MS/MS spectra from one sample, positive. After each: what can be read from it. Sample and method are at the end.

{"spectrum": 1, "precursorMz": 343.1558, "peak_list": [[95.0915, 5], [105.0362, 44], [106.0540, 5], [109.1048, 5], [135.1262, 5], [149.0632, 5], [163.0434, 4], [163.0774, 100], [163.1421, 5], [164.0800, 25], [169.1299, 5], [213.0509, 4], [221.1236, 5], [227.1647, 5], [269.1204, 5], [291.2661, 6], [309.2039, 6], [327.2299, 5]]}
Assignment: [M+H]+ of C20H22O5; probably Di(propylene glycol) dibenzoate, CC(COCC(C)OC(=O)c1ccccc1)OC(=O)c1ccccc1 or a near isomer. Class: Benzene and substituted derivatives. Estimated probability 0.74. Retention time: 5.9 min.
Peak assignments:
163.0774 C10H11O2+ (C10H12O3 lost)
269.1204 C17H17O3+ (C3H6O2 lost)
Structure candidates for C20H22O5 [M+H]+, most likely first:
Di(propylene glycol) dibenzoate, CC(COCC(C)OC(=O)c1ccccc1)OC(=O)c1ccccc1, p=43%
2-(2-benzoyloxypropoxy)propyl benzoate, CC(COC(=O)c1ccccc1)OCC(C)OC(=O)c1ccccc1, p=10%
3-(3-benzoyloxypropoxy)propyl benzoate, O=C(OCCCOCCCOC(=O)c1ccccc1)c1ccccc1, p=6%
something else, p=41%

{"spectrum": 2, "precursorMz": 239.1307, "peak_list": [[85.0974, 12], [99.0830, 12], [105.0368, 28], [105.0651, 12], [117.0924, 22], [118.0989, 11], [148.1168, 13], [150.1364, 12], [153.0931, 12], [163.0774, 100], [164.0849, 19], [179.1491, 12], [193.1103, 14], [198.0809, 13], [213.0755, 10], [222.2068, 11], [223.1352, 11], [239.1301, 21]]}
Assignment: Ion formula probably C13H19O4+. Estimated probability 0.57. Retention time: 5.9 min.
Peak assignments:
99.0830 C6H11O+ (C7H8O3 lost)
117.0924 C6H13O2+ (C7H6O2 lost)
153.0931 C9H13O2+ (C4H6O2 lost)
163.0774 C10H11O2+ (C3H8O2 lost)
239.1301 precursor
Structure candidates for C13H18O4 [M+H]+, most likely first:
1-(2-hydroxypropoxy)propan-2-yl benzoate, CC(O)COCC(C)OC(=O)c1ccccc1, p=38%
something else, p=62%

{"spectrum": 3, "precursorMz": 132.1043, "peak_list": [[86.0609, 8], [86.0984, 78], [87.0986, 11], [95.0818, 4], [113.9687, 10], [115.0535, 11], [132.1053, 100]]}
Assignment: Neutral losses: CH2O2 to 86.0984. By mass alone: 86.0984 C5H12N+, 86.0609 C4H8NO+. Formula: undetermined. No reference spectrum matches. Retention time: 5.9 min.

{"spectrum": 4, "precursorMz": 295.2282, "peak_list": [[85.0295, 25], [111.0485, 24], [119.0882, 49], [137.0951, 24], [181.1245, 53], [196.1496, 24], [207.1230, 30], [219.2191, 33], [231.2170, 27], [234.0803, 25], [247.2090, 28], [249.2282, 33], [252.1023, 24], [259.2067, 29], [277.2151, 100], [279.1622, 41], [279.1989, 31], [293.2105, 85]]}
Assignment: Neutral losses: 2 H2O to 259.2067. By mass alone: 85.0295 C4H5O2+. Formula: undetermined. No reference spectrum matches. Retention time: 5.9 min.

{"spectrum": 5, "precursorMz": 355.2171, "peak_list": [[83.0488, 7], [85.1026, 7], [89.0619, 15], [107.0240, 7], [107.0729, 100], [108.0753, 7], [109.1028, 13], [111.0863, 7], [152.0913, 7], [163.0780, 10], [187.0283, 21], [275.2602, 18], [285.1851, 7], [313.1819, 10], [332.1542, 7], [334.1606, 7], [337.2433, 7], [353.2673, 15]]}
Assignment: [M+H]+ of C16H34O6S; probably 2-(2-dodecoxyethoxy)ethyl hydrogen sulfate, CCCCCCCCCCCCOCCOCCOS(=O)(=O)O or a near isomer. This scan alone may not settle the call. Estimated probability 0.70. Retention time: 6.0 min.
Peak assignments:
83.0488 C5H7O+
85.1026 C6H13+
89.0619 C4H9O2+
107.0729 C4H11O3+
109.1028 C8H13+
163.0780 C10H11O2+ (C6H24O4S lost)
187.0283 C4H11O6S+ (C12H24 lost)
275.2602 C16H35O3+ (SO3 lost)
Structure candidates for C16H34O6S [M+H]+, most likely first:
2-(2-dodecoxyethoxy)ethyl hydrogen sulfate, CCCCCCCCCCCCOCCOCCOS(=O)(=O)O, p=70%
something else, p=30%

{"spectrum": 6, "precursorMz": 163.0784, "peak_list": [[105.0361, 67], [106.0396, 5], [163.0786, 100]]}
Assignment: Formula candidates: C7H15O2S+ 0.16. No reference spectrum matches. Retention time: 5.9 min.

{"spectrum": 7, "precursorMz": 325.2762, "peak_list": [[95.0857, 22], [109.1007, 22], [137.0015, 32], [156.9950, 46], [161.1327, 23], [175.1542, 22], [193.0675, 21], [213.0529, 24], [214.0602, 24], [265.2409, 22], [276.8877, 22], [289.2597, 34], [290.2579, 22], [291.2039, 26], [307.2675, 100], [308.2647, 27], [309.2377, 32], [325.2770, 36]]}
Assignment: Ion formula probably C20H37O3+. Much of the strong signal is not assigned to this ion. Retention time: 5.9 min.

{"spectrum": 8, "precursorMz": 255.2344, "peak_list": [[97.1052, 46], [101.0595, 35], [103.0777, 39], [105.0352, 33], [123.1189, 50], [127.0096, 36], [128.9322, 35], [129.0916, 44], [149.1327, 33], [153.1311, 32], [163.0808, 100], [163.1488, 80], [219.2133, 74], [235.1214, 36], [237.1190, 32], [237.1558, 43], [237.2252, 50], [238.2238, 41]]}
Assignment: Ion formula probably C16H31O2+. Much of the strong signal is not assigned to this ion. Retention time: 6.0 min.

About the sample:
Organism: Homo sapiens
MS platform: maXis
Preparation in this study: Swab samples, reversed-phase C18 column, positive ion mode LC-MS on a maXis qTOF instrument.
Sample: method: C18 column, positive mode, maXis; material: skin swab, navel
Project: Surferbiome Morocco
